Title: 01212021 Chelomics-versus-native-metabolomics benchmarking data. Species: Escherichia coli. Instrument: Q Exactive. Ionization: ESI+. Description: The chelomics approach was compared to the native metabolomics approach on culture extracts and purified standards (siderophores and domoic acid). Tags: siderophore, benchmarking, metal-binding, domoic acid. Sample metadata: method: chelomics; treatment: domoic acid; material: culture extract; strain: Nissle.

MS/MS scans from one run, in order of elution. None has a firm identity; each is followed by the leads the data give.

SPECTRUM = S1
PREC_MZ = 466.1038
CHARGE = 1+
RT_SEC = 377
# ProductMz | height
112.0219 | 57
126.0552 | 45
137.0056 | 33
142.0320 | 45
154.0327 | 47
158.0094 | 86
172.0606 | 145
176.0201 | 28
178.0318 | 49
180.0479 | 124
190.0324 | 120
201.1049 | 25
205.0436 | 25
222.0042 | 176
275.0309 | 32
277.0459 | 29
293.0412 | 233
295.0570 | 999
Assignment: No formula scored well. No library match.

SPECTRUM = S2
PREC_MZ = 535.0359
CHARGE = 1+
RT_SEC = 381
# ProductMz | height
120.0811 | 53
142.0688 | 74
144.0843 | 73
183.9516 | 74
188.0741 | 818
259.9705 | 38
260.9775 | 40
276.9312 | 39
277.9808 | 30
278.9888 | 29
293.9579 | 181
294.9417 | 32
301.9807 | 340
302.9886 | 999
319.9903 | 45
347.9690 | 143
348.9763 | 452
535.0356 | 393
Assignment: Reads as inorganic or metal-containing ion. A better scan would help confirm this.

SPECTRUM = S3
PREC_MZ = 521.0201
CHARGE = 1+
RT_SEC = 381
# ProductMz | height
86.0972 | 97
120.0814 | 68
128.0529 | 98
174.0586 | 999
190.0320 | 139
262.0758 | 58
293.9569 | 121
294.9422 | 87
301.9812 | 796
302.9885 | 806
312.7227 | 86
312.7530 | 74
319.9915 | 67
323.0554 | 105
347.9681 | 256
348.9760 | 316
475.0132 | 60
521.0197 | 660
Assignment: Small ions: 120.0814 C8H10N+, 86.0972 C5H12N+. Tentative formulas, best first: C13H17N2O18S+ 0.15. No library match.

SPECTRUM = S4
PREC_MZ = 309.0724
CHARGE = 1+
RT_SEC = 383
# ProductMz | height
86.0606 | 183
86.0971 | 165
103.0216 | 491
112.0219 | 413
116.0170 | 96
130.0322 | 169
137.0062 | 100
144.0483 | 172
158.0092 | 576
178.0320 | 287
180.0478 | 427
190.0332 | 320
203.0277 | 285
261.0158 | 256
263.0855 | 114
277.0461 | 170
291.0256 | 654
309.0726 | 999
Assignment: C14H17N2O2S2+; most likely C14H16N2O2S2 as [M+H]+. No structure assigned.
Fragment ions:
- m/z 86.0606 C4H8NO+
- m/z 86.0971 C5H12N+
- m/z 103.0216 C4H7OS+
- m/z 112.0219 C5H6NS+
- m/z 116.0170 C4H6NOS+
- m/z 130.0322 C5H8NOS+
- m/z 137.0062 C7H5OS+
- m/z 144.0483 C6H10NOS+
- m/z 158.0092 C6H8NS2+
- m/z 178.0320 C9H8NOS+
- m/z 180.0478 C9H10NOS+
- m/z 190.0332 C10H8NOS+
- m/z 203.0277 C10H7N2OS+
- m/z 261.0158 C12H9N2OS2+
- m/z 263.0855 C13H15N2O2S+
- m/z 277.0461 C13H13N2OS2+
- m/z 309.0726 precursor

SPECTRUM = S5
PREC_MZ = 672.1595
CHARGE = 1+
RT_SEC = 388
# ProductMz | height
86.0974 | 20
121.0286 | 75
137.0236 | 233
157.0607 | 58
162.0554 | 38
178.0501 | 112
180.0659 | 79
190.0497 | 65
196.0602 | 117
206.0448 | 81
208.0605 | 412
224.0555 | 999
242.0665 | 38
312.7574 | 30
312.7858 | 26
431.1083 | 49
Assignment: Small ions: 157.0607 C6H9N2O3+. Tentative formulas, best first: C31H30NO16+ 0.14. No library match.

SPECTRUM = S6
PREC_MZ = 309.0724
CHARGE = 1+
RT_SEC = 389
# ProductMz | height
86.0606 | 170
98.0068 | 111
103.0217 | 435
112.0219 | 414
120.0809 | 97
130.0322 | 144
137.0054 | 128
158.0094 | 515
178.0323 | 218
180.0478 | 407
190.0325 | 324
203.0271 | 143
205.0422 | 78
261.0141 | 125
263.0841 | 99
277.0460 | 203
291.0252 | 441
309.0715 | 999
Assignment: C14H17N2O2S2+; most likely C14H16N2O2S2 as [M+H]+. No structure assigned.
Fragment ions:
- m/z 86.0606 C4H8NO+
- m/z 98.0068 C4H4NS+
- m/z 103.0217 C4H7OS+
- m/z 112.0219 C5H6NS+
- m/z 120.0809 C8H10N+
- m/z 130.0322 C5H8NOS+
- m/z 137.0054 C7H5OS+
- m/z 158.0094 C6H8NS2+
- m/z 178.0323 C9H8NOS+
- m/z 180.0478 C9H10NOS+
- m/z 190.0325 C10H8NOS+
- m/z 203.0271 C10H7N2OS+
- m/z 263.0841 C13H15N2O2S+
- m/z 277.0460 C13H13N2OS2+
- m/z 309.0715 precursor

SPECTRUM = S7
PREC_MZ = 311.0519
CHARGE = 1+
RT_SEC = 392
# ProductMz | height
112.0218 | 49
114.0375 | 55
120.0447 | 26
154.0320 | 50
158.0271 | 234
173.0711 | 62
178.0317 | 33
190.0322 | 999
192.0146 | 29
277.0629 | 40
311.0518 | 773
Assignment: Likely O=C(O)C1CSC(C2CSC(c3ccccc3O)=N2)N1 (C13H14N2O3S2, [M+H]+).
Fragment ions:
- m/z 112.0218 C5H6NS+
- m/z 114.0375 C5H8NS+
- m/z 154.0320 C7H8NOS+
- m/z 158.0271 C6H8NO2S+
- m/z 173.0711 C10H9N2O+
- m/z 190.0322 C10H8NOS+
- m/z 311.0518 precursor
Ranked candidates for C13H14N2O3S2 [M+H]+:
- 0.76 O=C(O)C1CSC(C2CSC(c3ccccc3O)=N2)N1
- 0.24 not listed

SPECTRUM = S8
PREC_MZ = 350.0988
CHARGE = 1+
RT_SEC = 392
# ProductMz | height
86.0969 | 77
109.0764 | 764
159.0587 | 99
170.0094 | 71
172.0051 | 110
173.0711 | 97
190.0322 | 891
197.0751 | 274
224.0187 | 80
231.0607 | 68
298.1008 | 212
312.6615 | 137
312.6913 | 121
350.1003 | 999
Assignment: Best ion formula, uncertain: C16H20N3O2S2+.
Fragment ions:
- m/z 86.0969 C5H12N+
- m/z 109.0764 C6H9N2+
- m/z 159.0587 C6H11N2OS+
- m/z 170.0094 C7H8NS2+
- m/z 173.0711 C10H9N2O+
- m/z 190.0322 C10H8NOS+
- m/z 197.0751 C9H13N2OS+
- m/z 298.1008 C16H16N3OS+
- m/z 350.1003 precursor

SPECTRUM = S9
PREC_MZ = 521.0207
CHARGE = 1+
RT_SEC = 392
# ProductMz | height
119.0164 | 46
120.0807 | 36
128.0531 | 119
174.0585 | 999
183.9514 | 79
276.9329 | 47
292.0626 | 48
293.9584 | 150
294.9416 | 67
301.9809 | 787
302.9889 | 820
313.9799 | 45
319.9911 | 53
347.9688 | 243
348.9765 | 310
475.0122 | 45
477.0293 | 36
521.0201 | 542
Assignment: Reads as inorganic or metal-containing ion. A better scan would help confirm this.

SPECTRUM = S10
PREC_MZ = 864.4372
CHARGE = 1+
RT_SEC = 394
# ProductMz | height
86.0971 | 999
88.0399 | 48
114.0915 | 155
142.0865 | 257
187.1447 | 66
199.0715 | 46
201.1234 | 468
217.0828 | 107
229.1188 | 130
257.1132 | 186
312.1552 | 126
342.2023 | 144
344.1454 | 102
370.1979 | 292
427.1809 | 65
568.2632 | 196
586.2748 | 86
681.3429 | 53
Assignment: C40H62N7O14+; most likely C40H61N7O14 as [M+H]+. No structure assigned.
Fragment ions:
- m/z 86.0971 C5H12N+
- m/z 88.0399 C3H6NO2+
- m/z 114.0915 C6H12NO+
- m/z 142.0865 C7H12NO2+
- m/z 187.1447 C9H19N2O2+
- m/z 199.0715 C8H11N2O4+
- m/z 201.1234 C9H17N2O3+
- m/z 229.1188 C10H17N2O4+
- m/z 257.1132 C11H17N2O5+
- m/z 312.1552 C14H22N3O5+
- m/z 342.2023 C16H28N3O5+
- m/z 681.3429 C37H49N2O10+

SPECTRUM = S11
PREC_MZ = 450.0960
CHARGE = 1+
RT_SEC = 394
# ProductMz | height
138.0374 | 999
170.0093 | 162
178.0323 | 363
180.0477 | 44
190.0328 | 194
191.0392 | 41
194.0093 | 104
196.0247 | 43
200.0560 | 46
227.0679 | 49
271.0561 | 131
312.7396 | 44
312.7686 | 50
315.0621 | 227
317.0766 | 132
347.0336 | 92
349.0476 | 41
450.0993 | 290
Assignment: Best ion formula, uncertain: C20H24N3O3S3+. Another ion of the same compound would help confirm this.
Fragment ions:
- m/z 138.0374 C7H8NS+
- m/z 170.0093 C7H8NS2+
- m/z 178.0323 C9H8NOS+
- m/z 180.0477 C9H10NOS+
- m/z 190.0328 C10H8NOS+
- m/z 194.0093 C9H8NS2+
- m/z 196.0247 C9H10NS2+
- m/z 200.0560 C9H14NS2+
- m/z 227.0679 C10H15N2S2+
- m/z 271.0561 C11H15N2O2S2+
- m/z 315.0621 C16H15N2OS2+
- m/z 347.0336 C16H15N2OS3+
- m/z 349.0476 C19H13N2OS2+
- m/z 450.0993 precursor

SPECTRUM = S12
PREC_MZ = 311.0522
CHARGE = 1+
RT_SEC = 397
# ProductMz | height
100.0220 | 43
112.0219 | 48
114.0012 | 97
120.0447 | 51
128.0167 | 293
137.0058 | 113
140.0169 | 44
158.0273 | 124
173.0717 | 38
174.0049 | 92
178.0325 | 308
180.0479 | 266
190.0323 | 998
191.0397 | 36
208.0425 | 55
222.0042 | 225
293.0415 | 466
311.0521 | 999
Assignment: [M+H]+ of C13H14N2O3S2; best candidate, uncertain: O=C(O)C1CSC(C2CSC(c3ccccc3O)=N2)N1.
Fragment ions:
- m/z 100.0220 C4H6NS+
- m/z 112.0219 C5H6NS+
- m/z 114.0012 C4H4NOS+
- m/z 120.0447 C7H6NO+
- m/z 128.0167 C5H6NOS+
- m/z 137.0058 C7H5OS+
- m/z 140.0169 C6H6NOS+
- m/z 158.0273 C6H8NO2S+
- m/z 174.0049 C6H8NOS2+
- m/z 178.0325 C9H8NOS+
- m/z 180.0479 C9H10NOS+
- m/z 190.0323 C10H8NOS+
- m/z 208.0425 C10H10NO2S+
- m/z 222.0042 C10H8NOS2+
- m/z 293.0415 C13H13N2O2S2+
- m/z 311.0521 precursor
Ranked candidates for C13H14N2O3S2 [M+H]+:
- 0.68 O=C(O)C1CSC(C2CSC(c3ccccc3O)=N2)N1
- 0.32 not listed

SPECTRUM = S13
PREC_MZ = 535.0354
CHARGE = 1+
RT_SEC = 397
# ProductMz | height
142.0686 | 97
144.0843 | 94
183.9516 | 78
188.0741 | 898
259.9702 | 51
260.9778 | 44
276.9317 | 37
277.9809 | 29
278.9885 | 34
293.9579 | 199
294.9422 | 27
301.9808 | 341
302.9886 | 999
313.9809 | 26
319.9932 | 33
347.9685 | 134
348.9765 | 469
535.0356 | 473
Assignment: Tentative formulas, best first: C14H19N2O18S+ 0.16. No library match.

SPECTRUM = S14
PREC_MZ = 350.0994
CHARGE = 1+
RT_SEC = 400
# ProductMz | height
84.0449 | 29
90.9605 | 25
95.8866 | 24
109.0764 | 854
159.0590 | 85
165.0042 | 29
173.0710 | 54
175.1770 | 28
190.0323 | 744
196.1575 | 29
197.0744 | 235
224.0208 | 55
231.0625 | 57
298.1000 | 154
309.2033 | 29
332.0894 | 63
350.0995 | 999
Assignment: Best ion formula, uncertain: C16H20N3O2S2+.
Fragment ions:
- m/z 109.0764 C6H9N2+
- m/z 159.0590 C6H11N2OS+
- m/z 173.0710 C10H9N2O+
- m/z 190.0323 C10H8NOS+
- m/z 197.0744 C9H13N2OS+
- m/z 224.0208 C10H10NOS2+
- m/z 231.0625 C9H15N2OS2+
- m/z 298.1000 C16H16N3OS+
- m/z 332.0894 C16H18N3OS2+
- m/z 350.0995 precursor

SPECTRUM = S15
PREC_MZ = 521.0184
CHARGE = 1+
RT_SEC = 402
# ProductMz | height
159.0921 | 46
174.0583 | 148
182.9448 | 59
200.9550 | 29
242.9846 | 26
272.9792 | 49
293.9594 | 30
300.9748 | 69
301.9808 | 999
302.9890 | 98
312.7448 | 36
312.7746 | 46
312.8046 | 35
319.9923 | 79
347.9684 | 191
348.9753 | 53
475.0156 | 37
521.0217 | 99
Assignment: Reads as inorganic or metal-containing ion.
